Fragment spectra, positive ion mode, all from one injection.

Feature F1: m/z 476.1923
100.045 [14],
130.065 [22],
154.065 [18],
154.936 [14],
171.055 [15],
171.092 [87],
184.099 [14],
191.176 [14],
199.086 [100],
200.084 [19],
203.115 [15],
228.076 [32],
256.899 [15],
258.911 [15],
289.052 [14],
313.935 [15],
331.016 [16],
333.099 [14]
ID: Ion formula probably C25H26N5O5+. RT 301 s.
Structure candidates for C25H25N5O5 [M+H]+, most likely first: Fumiquinazoline E, COC1(C)N=C(O)C(CC2(O)c3ccccc3N3C(=O)C(C)NC32)n2c1nc1ccccc1c2=O, p=20%; something else, p=80%

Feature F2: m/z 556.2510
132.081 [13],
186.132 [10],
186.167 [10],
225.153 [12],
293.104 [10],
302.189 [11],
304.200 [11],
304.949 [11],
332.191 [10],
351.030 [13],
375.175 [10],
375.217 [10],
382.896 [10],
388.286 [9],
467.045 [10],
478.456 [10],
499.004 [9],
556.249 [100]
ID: Ion formula probably C29H35N5NaO5+. This ion alone may not settle the call. RT 323 s.

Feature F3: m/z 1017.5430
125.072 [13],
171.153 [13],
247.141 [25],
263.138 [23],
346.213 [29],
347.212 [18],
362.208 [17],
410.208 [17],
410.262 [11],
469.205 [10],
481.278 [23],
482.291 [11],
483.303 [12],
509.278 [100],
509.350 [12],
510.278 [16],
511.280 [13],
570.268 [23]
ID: Small ions: 125.072 C6H9N2O+. RT 334 s.

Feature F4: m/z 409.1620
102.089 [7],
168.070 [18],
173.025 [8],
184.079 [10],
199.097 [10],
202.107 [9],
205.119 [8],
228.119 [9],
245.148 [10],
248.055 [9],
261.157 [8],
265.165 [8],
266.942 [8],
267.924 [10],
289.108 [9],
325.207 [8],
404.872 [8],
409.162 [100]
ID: Ion formula probably C22H26NaO6+. A better scan would help confirm this. RT 338 s.

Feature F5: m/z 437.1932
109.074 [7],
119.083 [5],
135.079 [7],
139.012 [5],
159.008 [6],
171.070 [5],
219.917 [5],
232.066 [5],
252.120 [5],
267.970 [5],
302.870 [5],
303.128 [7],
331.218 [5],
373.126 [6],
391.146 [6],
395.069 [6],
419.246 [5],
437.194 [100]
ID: Ion formula probably C24H30NaO6+. A better scan would help confirm this. RT 363 s.

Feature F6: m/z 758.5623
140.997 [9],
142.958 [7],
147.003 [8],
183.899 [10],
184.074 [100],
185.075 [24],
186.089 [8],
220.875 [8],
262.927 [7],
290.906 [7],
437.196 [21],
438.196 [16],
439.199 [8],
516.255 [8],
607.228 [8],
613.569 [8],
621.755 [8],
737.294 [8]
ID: Likely the lipid PC 34:2 (C42H80NO8P, [M+H]+). A better scan would help confirm this. RT 377 s.

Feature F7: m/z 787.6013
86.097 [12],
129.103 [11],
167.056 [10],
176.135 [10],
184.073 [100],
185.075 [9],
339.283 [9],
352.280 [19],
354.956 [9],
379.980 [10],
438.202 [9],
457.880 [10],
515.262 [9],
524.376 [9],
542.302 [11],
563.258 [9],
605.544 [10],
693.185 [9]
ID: Ion formula probably C43H84N2O8P+. RT 387 s.

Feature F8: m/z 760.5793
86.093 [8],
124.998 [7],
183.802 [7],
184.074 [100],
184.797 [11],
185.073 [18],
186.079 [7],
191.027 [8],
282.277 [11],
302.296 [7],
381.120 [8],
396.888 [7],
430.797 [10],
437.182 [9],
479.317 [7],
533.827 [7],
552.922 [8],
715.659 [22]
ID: Likely formula C42H82NO8P ([M+H]+, ion C42H83NO8P+). RT 388 s.

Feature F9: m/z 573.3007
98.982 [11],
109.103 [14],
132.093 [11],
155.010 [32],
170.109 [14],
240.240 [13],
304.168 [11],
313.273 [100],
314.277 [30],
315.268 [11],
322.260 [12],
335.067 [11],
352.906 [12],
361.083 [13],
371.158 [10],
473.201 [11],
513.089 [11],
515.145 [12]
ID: Likely the lipid LPI 16:0 (C25H49O12P, [M+H]+). A better scan would help confirm this. RT 390 s.

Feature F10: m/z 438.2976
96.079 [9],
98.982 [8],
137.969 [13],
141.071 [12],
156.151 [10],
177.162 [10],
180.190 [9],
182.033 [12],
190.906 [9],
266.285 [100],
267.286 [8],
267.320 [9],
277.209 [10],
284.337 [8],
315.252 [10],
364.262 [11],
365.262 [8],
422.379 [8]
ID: Tentatively the lipid LPE O-16:1 (C21H44NO6P, [M+H]+). A better scan would help confirm this. RT 412 s.

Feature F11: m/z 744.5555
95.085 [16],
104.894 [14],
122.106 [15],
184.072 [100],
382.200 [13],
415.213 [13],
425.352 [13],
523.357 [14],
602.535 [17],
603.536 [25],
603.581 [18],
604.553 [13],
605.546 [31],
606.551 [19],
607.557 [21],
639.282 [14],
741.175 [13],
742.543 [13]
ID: Neutral losses: C2H8NO4P to 603.536. Peaks explained: 605.546 C39H73O4+, 603.536 C39H71O4+, 95.085 C7H11+. Ion formula probably C41H79NO8P+. RT 423 s.

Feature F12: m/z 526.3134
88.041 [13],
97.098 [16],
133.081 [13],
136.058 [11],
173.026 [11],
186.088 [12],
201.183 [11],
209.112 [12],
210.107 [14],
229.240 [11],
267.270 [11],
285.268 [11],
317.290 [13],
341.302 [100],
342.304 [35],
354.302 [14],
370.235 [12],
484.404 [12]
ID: Tentatively the lipid LPS 18:0 (C24H48NO9P, [M+H]+). RT 426 s.

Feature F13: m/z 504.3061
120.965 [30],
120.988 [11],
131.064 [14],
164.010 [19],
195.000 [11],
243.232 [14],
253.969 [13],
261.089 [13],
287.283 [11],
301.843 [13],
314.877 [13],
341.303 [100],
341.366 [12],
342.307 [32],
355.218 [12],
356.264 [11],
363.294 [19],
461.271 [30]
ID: Tentatively the lipid LPE 18:0 (C23H48NO7P, [M+Na]+). RT 434 s.

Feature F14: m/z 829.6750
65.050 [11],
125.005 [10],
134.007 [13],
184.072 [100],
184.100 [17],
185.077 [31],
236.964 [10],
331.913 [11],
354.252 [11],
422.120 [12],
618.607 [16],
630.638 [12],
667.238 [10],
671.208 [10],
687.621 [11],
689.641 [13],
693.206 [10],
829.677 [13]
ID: Ion formula probably C47H94N2O7P+. RT 436 s.

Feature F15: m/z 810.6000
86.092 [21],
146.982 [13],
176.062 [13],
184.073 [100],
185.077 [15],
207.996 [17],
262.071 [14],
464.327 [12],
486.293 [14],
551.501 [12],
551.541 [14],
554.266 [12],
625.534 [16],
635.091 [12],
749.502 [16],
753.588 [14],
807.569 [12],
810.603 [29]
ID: Main product ions: 486.293 C25H45NO6P+, 262.071 C13H12NO5+, 146.982 C4H4O4P+. Likely formula C46H84NO8P ([M+H]+, ion C46H85NO8P+). Likely class: Glycerophospholipids. RT 439 s.

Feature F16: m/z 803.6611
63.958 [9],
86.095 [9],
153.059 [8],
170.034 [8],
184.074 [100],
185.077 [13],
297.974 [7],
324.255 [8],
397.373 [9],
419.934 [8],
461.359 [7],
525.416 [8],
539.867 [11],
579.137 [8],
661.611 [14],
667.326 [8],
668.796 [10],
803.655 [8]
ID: Ion formula probably C45H92N2O7P+. RT 439 s.

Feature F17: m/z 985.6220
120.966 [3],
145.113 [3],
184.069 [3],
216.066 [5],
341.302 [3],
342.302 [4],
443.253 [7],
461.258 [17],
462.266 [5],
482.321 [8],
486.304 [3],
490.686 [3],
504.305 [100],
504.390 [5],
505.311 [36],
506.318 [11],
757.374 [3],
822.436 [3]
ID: Ion formula probably C46H96N2NaO14P2+. RT 441 s.

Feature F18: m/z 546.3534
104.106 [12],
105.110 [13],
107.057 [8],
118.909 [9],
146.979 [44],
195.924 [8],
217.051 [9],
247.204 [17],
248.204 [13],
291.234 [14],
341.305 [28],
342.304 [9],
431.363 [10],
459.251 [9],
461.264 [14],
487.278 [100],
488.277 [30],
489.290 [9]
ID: Neutral losses: C3H9N to 487.278. Peaks explained: 488.277 C22H44NNaO7P+, 487.278 C23H45NaO7P+, 461.264 C21H43NaO7P+, 431.363 C25H52O3P+, 341.305 C21H41O3+, 104.106 C5H14NO+. Ion formula probably C26H54NNaO7P+. Likely class: Glycerophospholipids. RT 444 s.

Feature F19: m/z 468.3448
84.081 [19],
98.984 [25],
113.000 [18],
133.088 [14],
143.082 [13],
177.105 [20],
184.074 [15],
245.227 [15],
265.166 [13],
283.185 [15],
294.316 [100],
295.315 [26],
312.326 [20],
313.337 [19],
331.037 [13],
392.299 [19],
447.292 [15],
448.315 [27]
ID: Ion formula C23H51NO6P+; adduct and structure open. A better scan would help confirm this. RT 452 s.

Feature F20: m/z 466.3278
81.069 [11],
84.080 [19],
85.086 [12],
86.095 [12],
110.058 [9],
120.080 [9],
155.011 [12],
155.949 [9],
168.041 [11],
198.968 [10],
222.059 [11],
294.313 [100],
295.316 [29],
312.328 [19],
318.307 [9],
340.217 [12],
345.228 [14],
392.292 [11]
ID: Tentatively the lipid LPE O-18:1 (C23H48NO6P, [M+H]+). RT 455 s.

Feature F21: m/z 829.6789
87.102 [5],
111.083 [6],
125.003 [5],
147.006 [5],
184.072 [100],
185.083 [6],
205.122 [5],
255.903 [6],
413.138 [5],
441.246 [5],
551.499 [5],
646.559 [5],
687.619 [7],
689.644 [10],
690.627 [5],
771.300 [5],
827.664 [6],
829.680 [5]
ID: Peaks explained: 551.499 C35H67O4+, 205.122 C13H17O2+. Tentatively the lipid SM 42:2;O3 (C47H93N2O7P, [M+H]+). RT 459 s.

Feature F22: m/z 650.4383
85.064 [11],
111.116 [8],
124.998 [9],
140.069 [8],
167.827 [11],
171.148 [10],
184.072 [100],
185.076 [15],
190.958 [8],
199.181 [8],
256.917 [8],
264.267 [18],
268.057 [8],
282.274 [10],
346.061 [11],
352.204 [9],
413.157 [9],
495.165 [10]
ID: Likely the lipid PC 25:1;O (C33H64NO9P, [M+H]+). RT 475 s.

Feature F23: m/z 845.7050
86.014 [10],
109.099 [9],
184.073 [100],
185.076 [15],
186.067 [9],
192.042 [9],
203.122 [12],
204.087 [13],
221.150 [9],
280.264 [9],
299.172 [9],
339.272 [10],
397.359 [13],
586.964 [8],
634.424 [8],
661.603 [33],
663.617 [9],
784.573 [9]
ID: Tentatively the lipid PC O-40:2 (C48H94NO7P, [M+NH4]+). A better scan would help confirm this. RT 476 s.

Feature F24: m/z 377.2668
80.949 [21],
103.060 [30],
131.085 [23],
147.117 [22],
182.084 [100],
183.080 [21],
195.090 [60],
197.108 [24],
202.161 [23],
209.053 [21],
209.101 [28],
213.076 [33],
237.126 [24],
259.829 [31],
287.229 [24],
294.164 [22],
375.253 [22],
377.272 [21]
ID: Small ions: 147.117 C11H15+. RT 477 s.

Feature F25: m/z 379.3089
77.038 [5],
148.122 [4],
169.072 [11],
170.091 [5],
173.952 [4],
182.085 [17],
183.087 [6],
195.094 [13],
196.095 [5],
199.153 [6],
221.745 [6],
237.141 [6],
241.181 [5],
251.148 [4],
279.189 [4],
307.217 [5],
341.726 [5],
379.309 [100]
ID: Ion formula probably C24H40N2Na+. A better scan would help confirm this. RT 478 s.

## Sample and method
Source given for the study: Homo sapiens
Instrument: maXis
Preparation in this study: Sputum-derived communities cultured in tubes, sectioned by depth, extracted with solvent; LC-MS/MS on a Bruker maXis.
Material: sputum culture section
Treatment: tobramycin
Title: 3D WinCF Tubes
